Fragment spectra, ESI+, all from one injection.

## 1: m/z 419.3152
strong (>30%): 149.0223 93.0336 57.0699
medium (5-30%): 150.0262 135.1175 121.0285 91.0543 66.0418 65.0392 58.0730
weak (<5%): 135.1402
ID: [M+H]+ of C26H42O4; a weak lead is Diisononyl phthalate, CC(C)CCCCCCOC(=O)c1ccccc1C(=O)OCCCCCCC(C)C or something close to it. Class: Benzene and substituted derivatives. Eluted at 10.1 min.
Assigned peaks: 57.0699 = C4H9+ | 65.0392 = C5H5+ | 91.0543 = C7H7+ | 93.0336 = C6H5O+ | 121.0285 = C7H5O2+ | 135.1175 = C10H15+ | 149.0223 = C8H5O3+
Candidates for C26H42O4 [M+H]+, with the chance of each: Diisononyl phthalate, CC(C)CCCCCCOC(=O)c1ccccc1C(=O)OCCCCCCC(C)C: 58% | CC(C)CCCCCCCOC(=O)c1ccccc1C(=O)OCCCCCC(C)C: 6% | Dinonyl phthalate, CCCCCCCCCOC(=O)c1ccccc1C(=O)OCCCCCCCCC: 5% | Bis(3,5,5-trimethylhexyl) phthalate, CC(CCOC(=O)c1ccccc1C(=O)OCCC(C)CC(C)(C)C)CC(C)(C)C: 5% | CC(C)CCCCCCCCOC(=O)c1ccccc1C(=O)OCCCCC(C)C: 4% | something else: 22%

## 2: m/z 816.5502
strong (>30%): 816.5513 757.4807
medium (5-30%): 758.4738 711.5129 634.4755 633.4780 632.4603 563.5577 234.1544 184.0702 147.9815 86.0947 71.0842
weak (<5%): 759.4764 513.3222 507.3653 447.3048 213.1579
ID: Tentative composition C45H80NNaO8P+. Eluted at 10.1 min.
Assigned peaks: 447.3048 = C34H39+ | 563.5577 = C41H71+ | 632.4603 = C32H68NNaO7P+ | 757.4807 = C42H71NaO8P+ | 758.4738 = C41H70NNaO8P+ | 816.5513 = precursor

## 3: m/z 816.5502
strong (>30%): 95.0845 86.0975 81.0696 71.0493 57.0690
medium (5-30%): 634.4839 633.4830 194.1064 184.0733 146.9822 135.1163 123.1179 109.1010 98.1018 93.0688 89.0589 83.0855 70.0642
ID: Tentative composition C45H80NNaO8P+. Class: Glycerophospholipids. This scan alone may not settle the call. Eluted at 10.1 min.
Assigned peaks: 57.0690 = C4H9+ | 70.0642 = C4H8N+ | 71.0493 = C4H7O+ | 81.0696 = C6H9+ | 83.0855 = C6H11+ | 93.0688 = C7H9+ | 95.0845 = C7H11+ | 109.1010 = C8H13+ | 135.1163 = C10H15+ | 146.9822 = C2H5NaO4P+

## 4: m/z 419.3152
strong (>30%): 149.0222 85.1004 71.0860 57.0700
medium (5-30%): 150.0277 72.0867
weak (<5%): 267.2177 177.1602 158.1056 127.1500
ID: Low-mass fragments fit 85.1004 C6H13+, 71.0860 C5H11+, 57.0700 C4H9+. Eluted at 10.1 min.

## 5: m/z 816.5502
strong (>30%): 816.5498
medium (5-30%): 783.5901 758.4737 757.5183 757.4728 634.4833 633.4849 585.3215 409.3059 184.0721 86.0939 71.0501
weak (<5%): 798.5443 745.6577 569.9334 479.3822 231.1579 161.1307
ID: Tentative composition C45H80NNaO8P+. Class: Glycerophospholipids. Eluted at 10.2 min.
Assigned peaks: 71.0501 = C4H7O+ | 231.1579 = C12H23O4+ | 757.5183 = C45H74O7P+ | 758.4737 = C41H70NNaO8P+ | 798.5443 = C45H78NNaO7P+ | 816.5498 = precursor

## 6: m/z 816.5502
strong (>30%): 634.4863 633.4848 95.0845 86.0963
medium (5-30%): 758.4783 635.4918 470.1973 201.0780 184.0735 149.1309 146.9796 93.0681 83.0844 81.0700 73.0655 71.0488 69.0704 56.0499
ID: Ion C45H80NNaO8P+, likely [M+Na]+ of C45H80NO8P; structure open. Class: Glycerophospholipids. Eluted at 10.2 min.
Assigned peaks: 56.0499 = C3H6N+ | 69.0704 = C5H9+ | 71.0488 = C4H7O+ | 73.0655 = C4H9O+ | 81.0700 = C6H9+ | 86.0963 = C5H12N+ | 95.0845 = C7H11+

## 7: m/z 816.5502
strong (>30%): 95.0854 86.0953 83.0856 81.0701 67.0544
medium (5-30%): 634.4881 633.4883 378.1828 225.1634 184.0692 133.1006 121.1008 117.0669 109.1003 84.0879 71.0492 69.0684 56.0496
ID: Tentative composition C45H80NNaO8P+. This scan alone may not settle the call. Eluted at 10.2 min.
Assigned peaks: 56.0496 = C3H6N+ | 67.0544 = C5H7+ | 71.0492 = C4H7O+ | 81.0701 = C6H9+ | 83.0856 = C6H11+ | 95.0854 = C7H11+ | 109.1003 = C8H13+ | 121.1008 = C9H13+ | 133.1006 = C10H13+ | 225.1634 = C17H21+

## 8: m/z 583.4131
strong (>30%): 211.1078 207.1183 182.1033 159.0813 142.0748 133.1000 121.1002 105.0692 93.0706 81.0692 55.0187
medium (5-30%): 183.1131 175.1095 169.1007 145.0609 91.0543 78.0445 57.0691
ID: Low-mass fragments fit 169.1007 C13H13+, 145.0609 C5H9N2O3+, 121.1002 C9H13+, 105.0692 C8H9+, 93.0706 C7H9+, 91.0543 C7H7+, 81.0692 C6H9+, 57.0691 C4H9+, 55.0187 C3H3O+. Often a marker: 91.0543 (benzyl or tropylium); isomers are possible. Eluted at 10.2 min.

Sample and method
Sample origin: Tunicata
Instrument: 6545 Q-TOF LC/MS
Preparation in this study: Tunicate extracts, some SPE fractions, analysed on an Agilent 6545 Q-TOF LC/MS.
Sample metadata: material: tunicate; method: Agilent 6545 Q-TOF LC/MS
Study: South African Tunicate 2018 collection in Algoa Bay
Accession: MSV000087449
